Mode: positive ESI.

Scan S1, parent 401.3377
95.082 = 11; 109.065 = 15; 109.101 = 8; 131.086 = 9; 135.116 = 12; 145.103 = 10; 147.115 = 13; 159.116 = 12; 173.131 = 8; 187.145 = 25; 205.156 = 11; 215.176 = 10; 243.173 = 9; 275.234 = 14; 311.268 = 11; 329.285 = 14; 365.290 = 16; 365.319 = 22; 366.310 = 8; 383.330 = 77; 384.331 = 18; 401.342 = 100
Ion formula probably C27H45O2+. Elutes at 7.3 min.
Peak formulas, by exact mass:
- 109.065 C7H9O+
- 109.101 C8H13+
- 131.086 C10H11+
- 135.116 C10H15+
- 145.103 C11H13+
- 147.115 C11H15+
- 159.116 C12H15+
- 173.131 C13H17+
- 215.176 C16H23+
- 243.173 C17H23O+
- 275.234 C19H31O+
- 329.285 C23H37O+
- 365.319 C27H41+
- 383.330 C27H43O+
- 401.342 C27H45O2+ (precursor)
Ranked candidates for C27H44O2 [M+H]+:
- alfacalcidol, C=C1C(=CC=C2CCCC3(C)C2CCC3C(C)CCCC(C)C)CC(O)CC1O, p=23%
- 7-Dehydrocholesterol 5,6-oxide, CC(C)CCCC(C)C1CCC2C3=CC4OC45CC(O)CCC5(C)C3CCC21C, p=3%
- not listed, p=74%

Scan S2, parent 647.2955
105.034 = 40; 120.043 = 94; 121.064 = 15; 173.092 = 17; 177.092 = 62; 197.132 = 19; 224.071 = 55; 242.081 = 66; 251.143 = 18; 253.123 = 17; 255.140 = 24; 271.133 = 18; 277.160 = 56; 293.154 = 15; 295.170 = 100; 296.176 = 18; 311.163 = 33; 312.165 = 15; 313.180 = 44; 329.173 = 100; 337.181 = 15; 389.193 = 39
Likely formula C36H39NO9 ([M+NH4]+, ion C36H43N2O9+). A better scan would help confirm this. Elutes at 7.3 min.
Peak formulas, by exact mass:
- 105.034 C7H5O+
- 120.043 C7H6NO+
- 121.064 C8H9O+
- 173.092 C7H13N2O3+
- 177.092 C11H13O2+
- 197.132 C15H17+
- 224.071 C14H10NO2+
- 242.081 C14H12NO3+
- 251.143 C18H19O+
- 253.123 C17H17O2+
- 255.140 C17H19O2+
- 271.133 C17H19O3+
- 277.160 C20H21O+
- 293.154 C20H21O2+
- 295.170 C20H23O2+
- 313.180 C20H25O3+
- 337.181 C22H25O3+

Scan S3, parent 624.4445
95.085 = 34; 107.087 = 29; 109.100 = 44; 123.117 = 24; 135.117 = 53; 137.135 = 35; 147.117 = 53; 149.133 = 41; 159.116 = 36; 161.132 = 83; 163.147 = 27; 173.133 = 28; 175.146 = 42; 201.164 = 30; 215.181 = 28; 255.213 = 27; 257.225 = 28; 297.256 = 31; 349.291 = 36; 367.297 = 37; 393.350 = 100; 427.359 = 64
Likely formula C35H58O8 ([M+NH4]+, ion C35H62NO8+). Elutes at 7.3 min.
Peak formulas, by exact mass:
- 95.085 C7H11+
- 107.087 C8H11+
- 109.100 C8H13+
- 123.117 C9H15+
- 135.117 C10H15+
- 147.117 C11H15+
- 159.116 C12H15+
- 163.147 C12H19+
- 173.133 C13H17+
- 175.146 C13H19+
- 201.164 C15H21+
- 215.181 C16H23+
- 255.213 C19H27+
- 257.225 C19H29+
- 297.256 C22H33+
- 349.291 C19H41O5+
- 427.359 C29H47O2+

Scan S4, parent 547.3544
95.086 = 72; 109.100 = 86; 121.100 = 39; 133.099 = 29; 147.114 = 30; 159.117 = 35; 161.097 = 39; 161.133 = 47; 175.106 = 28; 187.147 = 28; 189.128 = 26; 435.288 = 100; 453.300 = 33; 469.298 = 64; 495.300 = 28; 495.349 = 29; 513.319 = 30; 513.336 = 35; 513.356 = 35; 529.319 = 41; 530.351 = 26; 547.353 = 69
By mass alone: 95.086 C7H11+. Elutes at 7.3 min.

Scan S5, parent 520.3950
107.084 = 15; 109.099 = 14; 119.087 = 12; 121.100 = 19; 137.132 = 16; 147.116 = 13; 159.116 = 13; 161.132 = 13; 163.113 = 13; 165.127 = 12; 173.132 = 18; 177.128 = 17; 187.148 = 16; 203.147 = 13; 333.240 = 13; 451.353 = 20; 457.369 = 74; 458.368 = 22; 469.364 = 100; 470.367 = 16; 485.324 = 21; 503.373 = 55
Likely formula C31H50O5 ([M+NH4]+, ion C31H54NO5+). Elutes at 7.4 min.
Peak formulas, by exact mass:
- 107.084 C8H11+
- 109.099 C8H13+
- 119.087 C9H11+
- 137.132 C10H17+
- 147.116 C11H15+
- 159.116 C12H15+
- 165.127 C11H17O+
- 173.132 C13H17+
- 177.128 C12H17O+
- 187.148 C14H19+
- 333.240 C21H33O3+
- 457.369 C30H49O3+
- 503.373 C31H51O5+

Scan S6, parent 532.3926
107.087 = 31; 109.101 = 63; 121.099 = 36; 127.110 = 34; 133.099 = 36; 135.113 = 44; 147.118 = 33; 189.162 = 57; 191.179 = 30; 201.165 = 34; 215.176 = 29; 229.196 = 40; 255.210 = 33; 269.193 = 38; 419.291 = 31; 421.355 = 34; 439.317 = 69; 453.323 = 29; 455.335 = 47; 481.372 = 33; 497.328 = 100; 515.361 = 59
By mass alone: 107.087 C8H11+. Elutes at 7.4 min.

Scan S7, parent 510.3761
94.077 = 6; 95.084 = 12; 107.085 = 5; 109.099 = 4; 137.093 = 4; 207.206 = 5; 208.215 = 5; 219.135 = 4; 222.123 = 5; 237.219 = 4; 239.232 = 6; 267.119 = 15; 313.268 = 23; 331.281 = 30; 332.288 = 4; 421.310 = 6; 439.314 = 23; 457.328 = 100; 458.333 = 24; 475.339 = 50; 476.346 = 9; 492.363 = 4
Ion formula probably C29H52NO6+. This ion alone may not settle the call. Elutes at 7.4 min.
Peak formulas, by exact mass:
- 95.084 C7H11+
- 107.085 C8H11+
- 219.135 C14H19O2+
- 237.219 C16H29O+
- 331.281 C19H39O4+
- 421.310 C29H41O2+
- 457.328 C29H45O4+
- 475.339 C29H47O5+
- 492.363 C29H50NO5+

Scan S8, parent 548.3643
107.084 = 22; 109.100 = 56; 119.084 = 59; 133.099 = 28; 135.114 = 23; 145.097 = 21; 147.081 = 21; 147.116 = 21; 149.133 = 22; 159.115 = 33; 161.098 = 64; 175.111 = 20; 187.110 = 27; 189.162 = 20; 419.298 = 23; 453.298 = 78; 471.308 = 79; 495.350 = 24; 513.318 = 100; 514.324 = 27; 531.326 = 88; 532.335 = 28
Ion formula probably C24H54NO12+. The call may need more than this one scan. Elutes at 7.5 min.
Peak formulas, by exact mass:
- 107.084 C8H11+
- 109.100 C8H13+
- 119.084 C9H11+
- 147.081 C10H11O+
- 147.116 C11H15+
- 159.115 C12H15+
- 161.098 C11H13O+
- 175.111 C12H15O+
- 187.110 C13H15O+
- 189.162 C14H21+
- 419.298 C22H43O7+
- 532.335 C23H50NO12+

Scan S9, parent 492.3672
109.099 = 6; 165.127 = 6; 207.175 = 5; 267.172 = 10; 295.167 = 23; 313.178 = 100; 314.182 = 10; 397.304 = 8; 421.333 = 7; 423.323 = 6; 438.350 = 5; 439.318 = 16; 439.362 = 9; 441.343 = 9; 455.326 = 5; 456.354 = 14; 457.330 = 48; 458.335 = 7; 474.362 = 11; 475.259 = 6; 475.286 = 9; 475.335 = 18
Likely formula C29H46O5 ([M+NH4]+, ion C29H50NO5+). Some main peaks are unassigned, so the spectrum may be mixed. Elutes at 7.5 min.

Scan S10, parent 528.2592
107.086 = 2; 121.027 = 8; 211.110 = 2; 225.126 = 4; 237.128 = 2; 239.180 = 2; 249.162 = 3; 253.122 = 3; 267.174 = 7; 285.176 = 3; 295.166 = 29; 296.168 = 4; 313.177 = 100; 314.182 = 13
Likely formula C29H34O8 ([M+NH4]+, ion C29H38NO8+). Elutes at 7.5 min.
Peak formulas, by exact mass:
- 121.027 C7H5O2+
- 267.174 C19H23O+
- 295.166 C20H23O2+
- 313.177 C20H25O3+

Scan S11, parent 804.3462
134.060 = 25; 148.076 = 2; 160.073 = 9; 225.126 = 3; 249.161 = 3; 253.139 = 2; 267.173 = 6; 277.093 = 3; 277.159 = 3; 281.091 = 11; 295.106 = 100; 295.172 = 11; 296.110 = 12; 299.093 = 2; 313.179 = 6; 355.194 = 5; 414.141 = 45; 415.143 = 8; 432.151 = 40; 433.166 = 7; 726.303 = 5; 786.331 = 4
Ion formula probably C40H54NO16+. A better scan would help confirm this. Elutes at 7.6 min.
Peak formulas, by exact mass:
- 267.173 C19H23O+
- 313.179 C20H25O3+
- 414.141 C18H24NO10+
- 432.151 C18H26NO11+

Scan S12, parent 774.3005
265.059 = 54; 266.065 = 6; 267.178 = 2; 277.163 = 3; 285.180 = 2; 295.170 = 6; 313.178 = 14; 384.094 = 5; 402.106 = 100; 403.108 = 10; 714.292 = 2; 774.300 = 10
Ion formula probably C40H49NNaO13+. This ion alone may not settle the call. Elutes at 7.6 min.
Peak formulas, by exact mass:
- 265.059 C18H10NaO+
- 295.170 C20H23O2+
- 774.300 C40H49NNaO13+ (precursor)

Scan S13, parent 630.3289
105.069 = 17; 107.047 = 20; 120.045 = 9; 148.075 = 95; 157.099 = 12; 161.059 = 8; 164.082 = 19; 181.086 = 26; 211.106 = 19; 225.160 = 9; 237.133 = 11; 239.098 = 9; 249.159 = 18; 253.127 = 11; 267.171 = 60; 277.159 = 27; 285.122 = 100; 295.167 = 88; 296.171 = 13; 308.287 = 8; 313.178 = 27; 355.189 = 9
Ion formula C34H48NO10+; adduct and structure open. A better scan would help confirm this. Elutes at 7.6 min.
Peak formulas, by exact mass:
- 105.069 C8H9+
- 107.047 C7H7O+
- 157.099 C12H13+
- 161.059 C10H9O2+
- 181.086 C10H13O3+
- 237.133 C10H21O6+
- 253.127 C10H21O7+
- 267.171 C19H23O+
- 277.159 C20H21O+
- 295.167 C20H23O2+
- 313.178 C20H25O3+
- 355.189 C22H27O4+

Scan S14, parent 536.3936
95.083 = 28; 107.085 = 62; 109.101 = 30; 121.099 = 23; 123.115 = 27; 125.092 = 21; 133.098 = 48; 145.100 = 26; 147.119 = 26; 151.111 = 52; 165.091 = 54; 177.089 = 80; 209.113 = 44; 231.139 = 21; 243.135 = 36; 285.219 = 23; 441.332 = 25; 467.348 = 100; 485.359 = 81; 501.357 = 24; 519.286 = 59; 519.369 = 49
Ion formula probably C31H54NO6+. Elutes at 7.7 min.
Peak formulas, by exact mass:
- 107.085 C8H11+
- 109.101 C8H13+
- 123.115 C9H15+
- 145.100 C11H13+
- 151.111 C10H15O+
- 165.091 C10H13O2+
- 177.089 C11H13O2+
- 231.139 C15H19O2+
- 243.135 C16H19O2+
- 285.219 C20H29O+
- 441.332 C29H45O3+
- 501.357 C31H49O5+
- 519.369 C31H51O6+

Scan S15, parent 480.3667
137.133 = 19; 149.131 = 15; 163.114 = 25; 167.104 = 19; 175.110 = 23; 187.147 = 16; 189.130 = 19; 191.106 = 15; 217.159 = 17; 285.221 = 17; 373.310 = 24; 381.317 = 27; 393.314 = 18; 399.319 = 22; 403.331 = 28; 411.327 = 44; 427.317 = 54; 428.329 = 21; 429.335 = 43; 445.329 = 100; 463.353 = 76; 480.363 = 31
Ion formula probably C28H50NO5+. Elutes at 7.7 min.
Peak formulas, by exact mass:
- 137.133 C10H17+
- 175.110 C12H15O+
- 187.147 C14H19+
- 191.106 C12H15O2+
- 217.159 C15H21O+
- 373.310 C25H41O2+
- 381.317 C27H41O+
- 427.317 C28H43O3+
- 445.329 C28H45O4+
- 480.363 C28H50NO5+ (precursor)

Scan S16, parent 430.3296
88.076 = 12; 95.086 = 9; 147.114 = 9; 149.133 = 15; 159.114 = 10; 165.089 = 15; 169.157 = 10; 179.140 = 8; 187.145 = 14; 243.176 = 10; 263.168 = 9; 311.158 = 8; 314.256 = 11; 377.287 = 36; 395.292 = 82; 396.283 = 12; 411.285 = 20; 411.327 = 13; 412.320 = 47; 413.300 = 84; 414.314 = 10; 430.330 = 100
Ion formula probably C27H44NO3+. Elutes at 7.7 min.
Peak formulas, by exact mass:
- 88.076 C4H10NO+
- 95.086 C7H11+
- 169.157 C11H21O+
- 243.176 C17H23O+
- 377.287 C27H37O+
- 395.292 C27H39O2+
- 412.320 C27H42NO2+
- 413.300 C27H41O3+
- 430.330 C27H44NO3+ (precursor)

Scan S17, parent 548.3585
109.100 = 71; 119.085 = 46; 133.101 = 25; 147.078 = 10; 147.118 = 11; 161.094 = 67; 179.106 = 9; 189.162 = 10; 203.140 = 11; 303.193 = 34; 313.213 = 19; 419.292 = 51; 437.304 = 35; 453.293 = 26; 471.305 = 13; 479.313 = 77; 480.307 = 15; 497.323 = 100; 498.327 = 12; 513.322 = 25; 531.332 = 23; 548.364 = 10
Neutral losses: NH3 to 531.332, H2O + NH3 to 513.322. Elutes at 7.7 min.

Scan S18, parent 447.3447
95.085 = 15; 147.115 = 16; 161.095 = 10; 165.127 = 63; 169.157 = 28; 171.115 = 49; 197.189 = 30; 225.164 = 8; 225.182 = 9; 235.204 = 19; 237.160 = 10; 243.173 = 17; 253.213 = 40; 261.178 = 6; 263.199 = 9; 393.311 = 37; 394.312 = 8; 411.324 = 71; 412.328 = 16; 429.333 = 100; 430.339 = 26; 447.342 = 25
Ion formula probably C28H47O4+. Elutes at 7.7 min.
Peak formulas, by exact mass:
- 95.085 C7H11+
- 147.115 C11H15+
- 161.095 C11H13O+
- 165.127 C11H17O+
- 169.157 C11H21O+
- 171.115 C13H15+
- 197.189 C13H25O+
- 225.164 C17H21+
- 225.182 C14H25O2+
- 235.204 C16H27O+
- 243.173 C17H23O+
- 253.213 C16H29O2+
- 263.199 C17H27O2+
- 393.311 C28H41O+
- 411.324 C28H43O2+
- 429.333 C28H45O3+
- 447.342 C28H47O4+ (precursor)

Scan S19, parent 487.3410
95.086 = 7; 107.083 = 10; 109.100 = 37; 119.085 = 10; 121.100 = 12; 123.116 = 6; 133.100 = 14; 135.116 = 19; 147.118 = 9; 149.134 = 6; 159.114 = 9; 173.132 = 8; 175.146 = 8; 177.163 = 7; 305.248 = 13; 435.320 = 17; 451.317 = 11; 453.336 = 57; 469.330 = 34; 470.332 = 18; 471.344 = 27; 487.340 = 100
Ion formula C30H47O5+; adduct and structure open. Elutes at 7.7 min.
Peak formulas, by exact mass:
- 95.086 C7H11+
- 107.083 C8H11+
- 109.100 C8H13+
- 119.085 C9H11+
- 123.116 C9H15+
- 135.116 C10H15+
- 173.132 C13H17+
- 175.146 C13H19+
- 177.163 C13H21+
- 305.248 C20H33O2+
- 451.317 C30H43O3+
- 469.330 C30H45O4+
- 487.340 C30H47O5+ (precursor)

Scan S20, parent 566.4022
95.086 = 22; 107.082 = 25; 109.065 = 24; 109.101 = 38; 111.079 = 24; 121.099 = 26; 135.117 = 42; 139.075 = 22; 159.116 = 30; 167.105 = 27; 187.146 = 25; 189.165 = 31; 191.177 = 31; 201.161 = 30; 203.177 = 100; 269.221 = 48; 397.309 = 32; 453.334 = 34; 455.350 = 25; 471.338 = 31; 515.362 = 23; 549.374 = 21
Neutral losses: NH3 to 549.374. By mass alone: 135.117 C10H15+, 95.086 C7H11+. Elutes at 7.8 min.

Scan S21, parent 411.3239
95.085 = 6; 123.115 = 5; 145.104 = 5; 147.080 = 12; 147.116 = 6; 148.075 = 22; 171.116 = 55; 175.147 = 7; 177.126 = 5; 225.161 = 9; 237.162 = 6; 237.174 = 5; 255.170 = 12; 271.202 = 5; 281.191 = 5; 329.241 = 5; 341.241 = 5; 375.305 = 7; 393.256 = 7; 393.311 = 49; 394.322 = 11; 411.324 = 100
Ion formula probably C28H43O2+. Elutes at 7.8 min.
Peak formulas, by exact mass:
- 95.085 C7H11+
- 123.115 C9H15+
- 147.080 C10H11O+
- 147.116 C11H15+
- 171.116 C13H15+
- 175.147 C13H19+
- 177.126 C12H17O+
- 225.161 C17H21+
- 237.162 C18H21+
- 271.202 C19H27O+
- 281.191 C20H25O+
- 375.305 C28H39+
- 393.311 C28H41O+
- 411.324 C28H43O2+ (precursor)

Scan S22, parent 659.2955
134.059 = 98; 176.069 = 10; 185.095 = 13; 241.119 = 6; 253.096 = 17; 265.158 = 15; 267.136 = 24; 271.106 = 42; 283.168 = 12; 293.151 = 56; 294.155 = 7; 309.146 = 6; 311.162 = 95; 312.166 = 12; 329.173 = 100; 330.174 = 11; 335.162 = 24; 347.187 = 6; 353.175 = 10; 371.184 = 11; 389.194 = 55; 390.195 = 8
Tentatively Milliamine H, CNc1ccccc1C(=O)Nc1ccccc1C(=O)OC1C(C)C2(O)C(C=C(C)C(O)C3(O)C(=O)C(C)=CC32)C2C(C)(C)C12OC(C)=O or a related isomer (C37H42N2O9, [M+H]+). Likely class: Prenol lipids. Elutes at 7.8 min.
Peak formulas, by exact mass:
- 134.059 C8H8NO+
- 176.069 C10H10NO2+
- 185.095 C13H13O+
- 253.096 C15H13N2O2+
- 265.158 C19H21O+
- 271.106 C15H15N2O3+
- 347.187 C20H27O5+
- 353.175 C22H25O4+

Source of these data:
Organism: Euphorbia milii
Acquired on: Maxis II q-TOF
Preparation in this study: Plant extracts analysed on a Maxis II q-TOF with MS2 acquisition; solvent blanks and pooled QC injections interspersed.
Project: Various plant parts
Repository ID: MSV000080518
